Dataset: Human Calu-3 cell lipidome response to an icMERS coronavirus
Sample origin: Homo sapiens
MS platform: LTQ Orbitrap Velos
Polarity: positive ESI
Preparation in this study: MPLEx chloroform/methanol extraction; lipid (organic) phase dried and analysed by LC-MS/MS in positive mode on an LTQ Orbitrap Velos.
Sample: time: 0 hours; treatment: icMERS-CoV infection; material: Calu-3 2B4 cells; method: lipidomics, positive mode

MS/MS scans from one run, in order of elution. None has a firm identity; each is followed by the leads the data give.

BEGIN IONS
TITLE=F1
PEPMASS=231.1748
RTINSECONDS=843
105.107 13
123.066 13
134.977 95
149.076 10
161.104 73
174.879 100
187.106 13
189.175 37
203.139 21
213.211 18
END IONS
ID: Composition C16H23O+; not identified further. A better scan would help confirm this. Some main peaks are unassigned, so the spectrum may be mixed.

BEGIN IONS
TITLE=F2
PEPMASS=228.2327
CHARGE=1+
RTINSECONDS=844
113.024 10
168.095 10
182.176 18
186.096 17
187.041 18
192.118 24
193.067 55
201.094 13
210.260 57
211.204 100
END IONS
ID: Ion formula probably C14H30NO+. A better scan would help confirm this. Some main peaks are unassigned, so the spectrum may be mixed.

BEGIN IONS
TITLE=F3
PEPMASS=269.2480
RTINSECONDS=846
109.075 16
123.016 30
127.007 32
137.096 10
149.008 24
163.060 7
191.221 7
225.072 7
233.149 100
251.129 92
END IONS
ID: Composition C17H33O2+; not identified further. A better scan would help confirm this. Some main peaks are unassigned, so the spectrum may be mixed.

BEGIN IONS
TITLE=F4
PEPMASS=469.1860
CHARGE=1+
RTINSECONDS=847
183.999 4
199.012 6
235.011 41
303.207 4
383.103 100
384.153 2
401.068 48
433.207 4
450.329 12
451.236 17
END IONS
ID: Ion formula probably C26H29O8+. A better scan would help confirm this. Some main peaks are unassigned, so the spectrum may be mixed.

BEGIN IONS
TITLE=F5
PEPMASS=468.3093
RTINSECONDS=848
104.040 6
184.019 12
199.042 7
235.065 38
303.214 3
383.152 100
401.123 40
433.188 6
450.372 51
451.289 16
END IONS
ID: Ion formula probably C22H47NO7P+. A better scan would help confirm this. Some main peaks are unassigned, so the spectrum may be mixed.

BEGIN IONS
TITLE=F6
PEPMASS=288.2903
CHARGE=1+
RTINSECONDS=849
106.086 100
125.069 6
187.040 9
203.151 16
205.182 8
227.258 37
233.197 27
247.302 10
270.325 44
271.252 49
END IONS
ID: Composition C17H38NO2+; not identified further.

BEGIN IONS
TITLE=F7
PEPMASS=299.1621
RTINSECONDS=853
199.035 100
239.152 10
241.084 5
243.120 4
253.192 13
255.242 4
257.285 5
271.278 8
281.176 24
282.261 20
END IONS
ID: Composition C12H28O6P+; not identified further. A better scan would help confirm this.

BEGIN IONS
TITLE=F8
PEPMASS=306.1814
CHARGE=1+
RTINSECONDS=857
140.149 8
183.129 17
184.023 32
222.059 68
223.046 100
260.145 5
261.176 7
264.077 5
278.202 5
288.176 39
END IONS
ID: Ion formula probably C16H24N3O3+. A better scan would help confirm this.

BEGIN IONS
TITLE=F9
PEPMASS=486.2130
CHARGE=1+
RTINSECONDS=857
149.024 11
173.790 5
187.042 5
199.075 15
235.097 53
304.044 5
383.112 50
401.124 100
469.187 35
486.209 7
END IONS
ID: Ion formula probably C26H32NO8+.
Peak formulas, by exact mass: 486.209 C26H32NO8+ (precursor); 469.187 C26H29O8+; 401.124 C21H21O8+; 383.112 C21H19O7+; 235.097 C13H15O4+; 199.075 C13H11O2+; 149.024 C8H5O3+

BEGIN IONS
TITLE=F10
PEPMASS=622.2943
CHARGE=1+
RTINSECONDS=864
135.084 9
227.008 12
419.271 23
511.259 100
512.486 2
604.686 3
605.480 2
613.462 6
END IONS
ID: Composition C36H45ClNO6+; not identified further. A better scan would help confirm this.

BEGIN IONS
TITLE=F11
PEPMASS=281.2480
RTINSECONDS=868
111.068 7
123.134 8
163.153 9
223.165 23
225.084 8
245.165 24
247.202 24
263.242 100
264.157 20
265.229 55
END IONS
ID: Ion formula probably C18H33O2+. Some main peaks are unassigned, so the spectrum may be mixed.

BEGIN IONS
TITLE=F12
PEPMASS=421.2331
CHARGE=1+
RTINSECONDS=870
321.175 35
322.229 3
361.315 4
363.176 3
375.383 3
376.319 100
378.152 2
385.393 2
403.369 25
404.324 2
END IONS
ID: Composition C18H39NaO7P+; not identified further. A better scan would help confirm this. Some main peaks are unassigned, so the spectrum may be mixed.

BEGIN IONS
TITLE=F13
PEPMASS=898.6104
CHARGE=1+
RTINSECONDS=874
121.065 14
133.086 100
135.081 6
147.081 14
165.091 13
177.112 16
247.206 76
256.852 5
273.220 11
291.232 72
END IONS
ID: Tentatively CCCCCCCCCc1ccc(OCCOCCOCCOCCOCCOCCOCCOCCOCCOCCOCCOCCOCCOCCOCCO)cc1 or a related isomer (C45H84O16, [M+NH4]+).
Ranked candidates for C45H84O16 [M+NH4]+: CCCCCCCCCc1ccc(OCCOCCOCCOCCOCCOCCOCCOCCOCCOCCOCCOCCOCCOCCOCCO)cc1 (0.25); CCCCCC(C)(CC)c1ccc(OCCOCCOCCOCCOCCOCCOCCOCCOCCOCCOCCOCCOCCOCCOCCO)cc1 (0.04); something else (0.71)
Peak formulas, by exact mass: 291.232 C19H31O2+; 247.206 C17H27O+; 177.112 C8H17O4+; 165.091 C10H13O2+; 147.081 C10H11O+; 135.081 C9H11O+; 133.086 C6H13O3+; 121.065 C8H9O+

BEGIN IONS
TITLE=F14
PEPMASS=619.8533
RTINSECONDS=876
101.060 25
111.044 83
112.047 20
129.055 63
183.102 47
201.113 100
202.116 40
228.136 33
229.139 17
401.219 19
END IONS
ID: Low-mass fragments fit 129.055 C6H9O3+, 111.044 C6H7O2+.

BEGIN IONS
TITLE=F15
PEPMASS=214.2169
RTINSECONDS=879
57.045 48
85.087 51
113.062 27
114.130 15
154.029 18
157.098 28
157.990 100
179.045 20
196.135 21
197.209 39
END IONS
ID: Unassigned.
